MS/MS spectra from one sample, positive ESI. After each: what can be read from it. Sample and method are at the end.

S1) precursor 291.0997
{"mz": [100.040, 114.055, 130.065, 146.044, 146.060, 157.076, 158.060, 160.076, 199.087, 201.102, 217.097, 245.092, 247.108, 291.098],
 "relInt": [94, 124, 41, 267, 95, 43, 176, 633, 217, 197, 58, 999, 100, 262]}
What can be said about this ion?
Formula: undetermined. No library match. tR 4.2 min.

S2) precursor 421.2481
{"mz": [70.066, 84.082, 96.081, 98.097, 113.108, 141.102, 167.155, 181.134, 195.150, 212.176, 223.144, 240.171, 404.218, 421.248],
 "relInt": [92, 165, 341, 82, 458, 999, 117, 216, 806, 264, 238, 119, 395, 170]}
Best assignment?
Low-mass fragments fit 113.108 C6H13N2+, 98.097 C6H12N+, 96.081 C6H10N+, 84.082 C5H10N+, 70.066 C4H8N+. Possible markers: 84.082 (lysine or pipecolate immonium). Formula: undetermined. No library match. tR 4.1 min.

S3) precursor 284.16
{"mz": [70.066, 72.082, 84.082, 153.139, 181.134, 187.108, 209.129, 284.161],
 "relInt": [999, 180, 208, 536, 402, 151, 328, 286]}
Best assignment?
Low-mass fragments fit 84.082 C5H10N+, 72.082 C4H10N+, 70.066 C4H8N+. Possible markers: 84.082 (lysine or pipecolate immonium), 70.066 (proline immonium). Formula: undetermined. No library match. tR 4.0 min.

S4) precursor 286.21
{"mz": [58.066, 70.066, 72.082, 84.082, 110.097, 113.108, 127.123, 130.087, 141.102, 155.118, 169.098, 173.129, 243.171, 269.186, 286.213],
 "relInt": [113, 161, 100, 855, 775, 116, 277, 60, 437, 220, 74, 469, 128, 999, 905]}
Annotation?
Low-mass fragments fit 127.123 C7H15N2+, 113.108 C6H13N2+, 84.082 C5H10N+, 72.082 C4H10N+, 70.066 C4H8N+, 58.066 C3H8N+. Possible markers: 84.082 (lysine or pipecolate immonium), 70.066 (proline immonium). Formula: undetermined. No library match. tR 4.1 min.

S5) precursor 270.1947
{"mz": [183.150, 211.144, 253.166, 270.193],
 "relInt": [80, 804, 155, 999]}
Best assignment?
Formula: undetermined. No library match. tR 4.2 min.

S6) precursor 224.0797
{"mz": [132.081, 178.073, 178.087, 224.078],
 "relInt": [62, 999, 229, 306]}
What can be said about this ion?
Formula: undetermined. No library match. tR 3.9 min.

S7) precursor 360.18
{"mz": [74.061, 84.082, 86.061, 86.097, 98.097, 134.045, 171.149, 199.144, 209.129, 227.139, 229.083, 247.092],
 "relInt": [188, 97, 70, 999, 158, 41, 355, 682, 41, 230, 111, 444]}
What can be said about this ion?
Low-mass fragments fit 98.097 C6H12N+, 86.097 C5H12N+, 86.061 C4H8NO+, 84.082 C5H10N+, 74.061 C3H8NO+. Possible markers: 86.097 (leucine or isoleucine immonium). Formula: undetermined. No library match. tR 4.0 min.

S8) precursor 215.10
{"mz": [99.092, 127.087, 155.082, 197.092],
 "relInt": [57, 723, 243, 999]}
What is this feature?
Low-mass fragments fit 99.092 C5H11N2+. Formula: undetermined. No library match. tR 3.9 min.

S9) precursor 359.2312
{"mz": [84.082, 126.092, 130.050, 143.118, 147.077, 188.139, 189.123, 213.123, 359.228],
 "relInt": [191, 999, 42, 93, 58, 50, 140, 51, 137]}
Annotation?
Low-mass fragments fit 84.082 C5H10N+. Possible markers: 84.082 (lysine or pipecolate immonium). Formula: undetermined. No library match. tR 3.8 min.

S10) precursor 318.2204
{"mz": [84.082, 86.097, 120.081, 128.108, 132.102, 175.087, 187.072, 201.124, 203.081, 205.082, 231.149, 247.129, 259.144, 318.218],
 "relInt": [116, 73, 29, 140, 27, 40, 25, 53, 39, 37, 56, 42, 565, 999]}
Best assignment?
Low-mass fragments fit 86.097 C5H12N+, 84.082 C5H10N+. Possible markers: 84.082 (lysine or pipecolate immonium). Formula: undetermined. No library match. tR 3.8 min.

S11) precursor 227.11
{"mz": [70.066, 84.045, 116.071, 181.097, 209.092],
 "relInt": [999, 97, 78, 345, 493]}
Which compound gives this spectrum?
Low-mass fragments fit 116.071 C5H10NO2+, 84.045 C4H6NO+, 70.066 C4H8N+. Possible markers: 70.066 (proline immonium). Formula: undetermined. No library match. tR 4.1 min.

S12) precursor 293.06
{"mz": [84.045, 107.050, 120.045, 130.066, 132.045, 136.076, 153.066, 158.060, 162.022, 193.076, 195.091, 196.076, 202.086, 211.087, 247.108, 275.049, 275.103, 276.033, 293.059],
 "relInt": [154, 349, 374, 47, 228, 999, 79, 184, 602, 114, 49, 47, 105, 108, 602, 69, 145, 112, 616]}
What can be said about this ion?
Low-mass fragments fit 84.045 C4H6NO+. Possible markers: 84.045 (glutamate or glutamine fragment). Formula: undetermined. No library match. tR 3.8 min.

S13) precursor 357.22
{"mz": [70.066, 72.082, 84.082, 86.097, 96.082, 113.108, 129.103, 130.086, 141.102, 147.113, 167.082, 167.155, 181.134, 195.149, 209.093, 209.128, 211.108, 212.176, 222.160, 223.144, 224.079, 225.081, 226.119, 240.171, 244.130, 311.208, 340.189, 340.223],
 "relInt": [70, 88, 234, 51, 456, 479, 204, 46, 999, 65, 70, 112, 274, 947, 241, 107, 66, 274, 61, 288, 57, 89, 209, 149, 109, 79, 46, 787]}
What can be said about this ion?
Low-mass fragments fit 113.108 C6H13N2+, 96.082 C6H10N+, 86.097 C5H12N+, 84.082 C5H10N+, 72.082 C4H10N+, 70.066 C4H8N+. Possible markers: 84.082 (lysine or pipecolate immonium). Formula: undetermined. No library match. tR 4.0 min.

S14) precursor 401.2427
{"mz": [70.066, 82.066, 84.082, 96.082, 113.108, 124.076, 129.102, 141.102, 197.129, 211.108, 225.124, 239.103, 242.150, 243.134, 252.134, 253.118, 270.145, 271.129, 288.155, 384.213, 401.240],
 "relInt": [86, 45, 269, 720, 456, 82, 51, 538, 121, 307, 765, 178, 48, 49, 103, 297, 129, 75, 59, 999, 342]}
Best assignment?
Low-mass fragments fit 113.108 C6H13N2+, 96.082 C6H10N+, 84.082 C5H10N+, 70.066 C4H8N+. Possible markers: 84.082 (lysine or pipecolate immonium). Formula: undetermined. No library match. tR 4.1 min.

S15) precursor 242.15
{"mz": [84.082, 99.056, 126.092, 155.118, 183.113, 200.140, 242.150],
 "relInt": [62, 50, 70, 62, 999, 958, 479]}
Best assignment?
Low-mass fragments fit 99.056 C4H7N2O+, 84.082 C5H10N+. Formula: undetermined. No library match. tR 4.1 min.

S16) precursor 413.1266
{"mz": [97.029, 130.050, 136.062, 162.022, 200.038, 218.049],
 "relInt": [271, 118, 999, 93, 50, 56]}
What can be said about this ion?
Formula: undetermined. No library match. tR 4.2 min.

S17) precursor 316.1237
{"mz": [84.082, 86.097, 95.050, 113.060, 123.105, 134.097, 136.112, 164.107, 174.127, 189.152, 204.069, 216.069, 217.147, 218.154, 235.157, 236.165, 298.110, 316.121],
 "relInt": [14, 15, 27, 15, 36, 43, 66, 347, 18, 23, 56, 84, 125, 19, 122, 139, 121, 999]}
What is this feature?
Formula: undetermined. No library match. tR 4.2 min.

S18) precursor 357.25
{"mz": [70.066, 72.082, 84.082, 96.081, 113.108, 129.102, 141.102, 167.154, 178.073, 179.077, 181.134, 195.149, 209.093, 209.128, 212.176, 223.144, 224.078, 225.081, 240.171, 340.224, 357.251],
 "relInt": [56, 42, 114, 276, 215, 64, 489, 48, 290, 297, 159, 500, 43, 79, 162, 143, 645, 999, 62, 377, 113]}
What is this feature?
Low-mass fragments fit 113.108 C6H13N2+, 96.081 C6H10N+, 84.082 C5H10N+, 70.066 C4H8N+. Formula: undetermined. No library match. tR 3.9 min.

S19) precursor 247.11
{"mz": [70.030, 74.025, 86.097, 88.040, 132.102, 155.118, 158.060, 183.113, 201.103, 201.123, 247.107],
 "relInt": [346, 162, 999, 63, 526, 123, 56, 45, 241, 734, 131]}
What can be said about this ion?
Low-mass fragments fit 88.040 C3H6NO2+, 86.097 C5H12N+, 74.025 C2H4NO2+, 70.030 C3H4NO+. Possible markers: 86.097 (leucine or isoleucine immonium). Formula: undetermined. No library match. tR 3.9 min.

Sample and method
Source: Streptomyces coelicolor
Instrument: Diones UltiMate 3000
Study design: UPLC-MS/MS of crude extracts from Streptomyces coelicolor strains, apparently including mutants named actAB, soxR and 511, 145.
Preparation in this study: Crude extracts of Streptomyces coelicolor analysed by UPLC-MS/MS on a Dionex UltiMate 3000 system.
Project: Streptomyces data August 2019
Tags: Streptomyces
